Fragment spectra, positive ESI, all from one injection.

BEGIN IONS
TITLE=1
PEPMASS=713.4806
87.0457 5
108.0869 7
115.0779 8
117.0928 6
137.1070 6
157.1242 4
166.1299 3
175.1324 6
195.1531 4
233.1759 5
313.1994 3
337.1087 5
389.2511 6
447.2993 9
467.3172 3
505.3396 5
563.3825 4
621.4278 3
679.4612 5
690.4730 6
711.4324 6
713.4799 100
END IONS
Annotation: Fragments with one fitting formula: 157.1242 C9H17O2+, 117.0928 C6H13O2+, 87.0457 C4H7O2+. Retention time: 9.4 min.

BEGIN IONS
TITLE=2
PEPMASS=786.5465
81.0321 1
117.0913 1 C6H13O2+
157.1036 1
157.1227 1 C9H17O2+
175.1343 1 C9H19O3+
186.1263 1
215.1471 1
337.1060 1
389.2561 2
445.2382 1
447.2979 2
505.3397 2
506.3493 1
563.3820 2
564.3802 1
621.4194 2
622.4366 1 C37H62NNaO3P+
679.4659 1
737.5128 1
738.5116 1
786.5458 100 precursor
END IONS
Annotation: A weak lead: PC O-36:6, C44H78NO7P, [M+Na]+. Another ion of the same compound would help confirm this. (p = 0.64). Retention time: 9.5 min.

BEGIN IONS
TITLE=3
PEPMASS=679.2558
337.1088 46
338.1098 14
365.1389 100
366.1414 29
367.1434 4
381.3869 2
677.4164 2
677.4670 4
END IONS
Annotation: Formula candidates: C33H43O15+ 0.14. Retention time: 9.9 min.

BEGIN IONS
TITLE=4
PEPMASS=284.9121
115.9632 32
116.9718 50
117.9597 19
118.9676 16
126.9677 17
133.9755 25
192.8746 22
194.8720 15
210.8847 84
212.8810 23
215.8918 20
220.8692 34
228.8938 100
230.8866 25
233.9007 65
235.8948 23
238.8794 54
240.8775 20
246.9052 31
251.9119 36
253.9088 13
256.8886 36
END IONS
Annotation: Reads as inorganic or metal-containing ion. (p = 0.80). Retention time: 10.3 min.

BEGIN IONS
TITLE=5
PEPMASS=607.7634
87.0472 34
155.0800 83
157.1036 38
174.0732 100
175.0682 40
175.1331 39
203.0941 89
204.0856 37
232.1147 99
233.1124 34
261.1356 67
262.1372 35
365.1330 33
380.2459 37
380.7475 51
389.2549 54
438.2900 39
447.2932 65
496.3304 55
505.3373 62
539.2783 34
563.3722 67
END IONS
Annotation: No annotation. Retention time: 10.5 min.

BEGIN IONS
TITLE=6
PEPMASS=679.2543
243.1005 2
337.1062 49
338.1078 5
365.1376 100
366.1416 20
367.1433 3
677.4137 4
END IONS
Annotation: Formula candidates: C40H39O10+ 0.14. Retention time: 10.5 min.

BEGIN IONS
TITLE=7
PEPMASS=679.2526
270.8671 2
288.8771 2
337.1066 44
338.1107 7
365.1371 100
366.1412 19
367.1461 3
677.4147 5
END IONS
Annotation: Formula candidates: C40H39O10+ 0.26. Retention time: 10.5 min.

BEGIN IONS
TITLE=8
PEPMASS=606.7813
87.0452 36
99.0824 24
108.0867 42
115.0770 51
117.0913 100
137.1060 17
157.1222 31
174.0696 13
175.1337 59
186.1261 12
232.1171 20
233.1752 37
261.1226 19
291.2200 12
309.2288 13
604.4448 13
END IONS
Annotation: Fragments with one fitting formula: 99.0824 C6H11O+, 87.0452 C4H7O2+. Retention time: 10.6 min.

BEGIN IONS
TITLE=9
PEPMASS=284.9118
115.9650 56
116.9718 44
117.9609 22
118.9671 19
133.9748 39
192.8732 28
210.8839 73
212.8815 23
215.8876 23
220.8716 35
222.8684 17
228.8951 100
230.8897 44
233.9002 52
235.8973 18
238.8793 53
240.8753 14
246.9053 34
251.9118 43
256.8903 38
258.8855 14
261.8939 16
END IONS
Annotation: Reads as inorganic or metal-containing ion. (p = 0.80). Retention time: 10.8 min.

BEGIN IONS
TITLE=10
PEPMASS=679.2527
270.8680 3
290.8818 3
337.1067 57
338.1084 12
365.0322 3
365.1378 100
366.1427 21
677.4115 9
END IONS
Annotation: Formula candidates: C40H39O10+ 0.29. Retention time: 11.1 min.

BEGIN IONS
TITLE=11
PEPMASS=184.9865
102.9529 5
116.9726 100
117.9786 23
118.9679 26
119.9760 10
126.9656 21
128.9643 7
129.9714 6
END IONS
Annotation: Reads as inorganic or metal-containing ion. (p = 0.80). Retention time: 11.2 min.

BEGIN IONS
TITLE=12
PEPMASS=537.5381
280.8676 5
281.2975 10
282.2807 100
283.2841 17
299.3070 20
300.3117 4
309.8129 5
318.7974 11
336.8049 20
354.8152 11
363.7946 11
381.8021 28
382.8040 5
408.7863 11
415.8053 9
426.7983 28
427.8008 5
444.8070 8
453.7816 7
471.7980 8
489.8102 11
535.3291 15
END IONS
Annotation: Tentatively N-[2-(hexadecanoylamino)ethyl]hexadecanamide, CCCCCCCCCCCCCCCC(=O)NCCNC(=O)CCCCCCCCCCCCCCC or a related isomer (C34H68N2O2, [M+H]+). Much of the strong signal is not assigned to this ion. Retention time: 11.3 min.

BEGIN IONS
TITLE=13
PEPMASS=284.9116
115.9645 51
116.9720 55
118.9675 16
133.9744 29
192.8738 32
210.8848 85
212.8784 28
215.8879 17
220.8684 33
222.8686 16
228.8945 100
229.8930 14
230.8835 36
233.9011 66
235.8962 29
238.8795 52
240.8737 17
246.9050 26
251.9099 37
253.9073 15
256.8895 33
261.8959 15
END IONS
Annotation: Reads as inorganic or metal-containing ion. (p = 0.80). Retention time: 11.3 min.

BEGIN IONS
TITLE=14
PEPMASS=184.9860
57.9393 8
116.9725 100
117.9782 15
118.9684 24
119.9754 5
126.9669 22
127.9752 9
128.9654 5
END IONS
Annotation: Reads as inorganic or metal-containing ion. (p = 0.80). Retention time: 11.5 min.

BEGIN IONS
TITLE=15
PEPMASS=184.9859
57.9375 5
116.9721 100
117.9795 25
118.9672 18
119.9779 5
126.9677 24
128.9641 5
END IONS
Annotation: Reads as inorganic or metal-containing ion. (p = 0.80). Retention time: 11.7 min.

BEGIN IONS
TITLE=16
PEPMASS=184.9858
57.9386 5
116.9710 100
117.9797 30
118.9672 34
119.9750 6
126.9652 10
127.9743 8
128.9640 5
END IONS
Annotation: Reads as inorganic or metal-containing ion. (p = 0.80). Retention time: 11.8 min.

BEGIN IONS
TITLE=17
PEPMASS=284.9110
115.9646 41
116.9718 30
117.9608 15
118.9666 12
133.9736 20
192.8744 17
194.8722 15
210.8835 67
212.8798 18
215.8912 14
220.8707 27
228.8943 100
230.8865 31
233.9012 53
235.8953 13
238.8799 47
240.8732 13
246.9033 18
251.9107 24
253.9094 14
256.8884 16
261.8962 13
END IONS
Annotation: Reads as inorganic or metal-containing ion. (p = 0.80). Retention time: 11.9 min.

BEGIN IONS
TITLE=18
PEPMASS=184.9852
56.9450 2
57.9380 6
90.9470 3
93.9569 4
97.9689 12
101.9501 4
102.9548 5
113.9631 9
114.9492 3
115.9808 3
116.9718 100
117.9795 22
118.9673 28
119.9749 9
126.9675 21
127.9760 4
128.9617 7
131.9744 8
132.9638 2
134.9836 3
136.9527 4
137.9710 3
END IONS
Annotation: Reads as inorganic or metal-containing ion. (p = 0.80). Retention time: 12.2 min.

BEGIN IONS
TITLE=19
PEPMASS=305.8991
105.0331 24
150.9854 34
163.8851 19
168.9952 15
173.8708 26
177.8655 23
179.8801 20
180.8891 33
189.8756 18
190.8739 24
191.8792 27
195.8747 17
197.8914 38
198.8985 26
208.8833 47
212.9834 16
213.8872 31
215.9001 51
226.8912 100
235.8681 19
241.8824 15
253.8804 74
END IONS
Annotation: Reads as inorganic or metal-containing ion. (p = 0.80). Retention time: 12.4 min.

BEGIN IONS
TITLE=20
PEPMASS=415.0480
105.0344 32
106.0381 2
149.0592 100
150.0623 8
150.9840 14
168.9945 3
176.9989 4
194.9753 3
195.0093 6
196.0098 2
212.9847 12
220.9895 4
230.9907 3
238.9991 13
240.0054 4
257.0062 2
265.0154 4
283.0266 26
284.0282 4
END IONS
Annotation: Formula candidates: C15H15N2O10S+ 0.08. Retention time: 12.4 min.

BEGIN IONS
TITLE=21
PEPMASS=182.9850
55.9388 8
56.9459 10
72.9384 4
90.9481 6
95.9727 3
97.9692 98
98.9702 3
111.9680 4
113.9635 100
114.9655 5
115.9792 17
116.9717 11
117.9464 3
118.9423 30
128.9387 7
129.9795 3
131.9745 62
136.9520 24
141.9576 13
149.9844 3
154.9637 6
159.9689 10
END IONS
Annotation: Reads as inorganic or metal-containing ion. (p = 0.80). Retention time: 12.4 min.

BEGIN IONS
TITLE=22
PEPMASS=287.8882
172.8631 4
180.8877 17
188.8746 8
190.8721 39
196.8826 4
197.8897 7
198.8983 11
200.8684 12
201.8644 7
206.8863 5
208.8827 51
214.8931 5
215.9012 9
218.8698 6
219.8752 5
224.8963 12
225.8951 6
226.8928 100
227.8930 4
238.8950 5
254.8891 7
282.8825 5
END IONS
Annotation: Reads as inorganic or metal-containing ion. (p = 0.80). Retention time: 12.5 min.

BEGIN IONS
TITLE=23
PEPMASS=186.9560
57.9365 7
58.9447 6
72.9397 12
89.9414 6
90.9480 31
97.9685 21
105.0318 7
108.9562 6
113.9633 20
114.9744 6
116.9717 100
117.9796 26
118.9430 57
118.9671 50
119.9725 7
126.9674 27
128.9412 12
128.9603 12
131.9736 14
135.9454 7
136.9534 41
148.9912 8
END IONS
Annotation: Reads as inorganic or metal-containing ion. (p = 0.80). Retention time: 12.5 min.

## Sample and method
Organism or sample type: Homo sapiens
MS platform: maXis
Study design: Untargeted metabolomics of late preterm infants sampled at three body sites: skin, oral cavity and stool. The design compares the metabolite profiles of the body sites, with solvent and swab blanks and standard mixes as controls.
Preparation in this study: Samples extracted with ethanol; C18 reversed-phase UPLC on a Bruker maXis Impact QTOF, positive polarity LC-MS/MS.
Method: C18 RP-UPLC maXis Impact positive mode
Material: skin swab
Clinical group: healthy late preterm infant
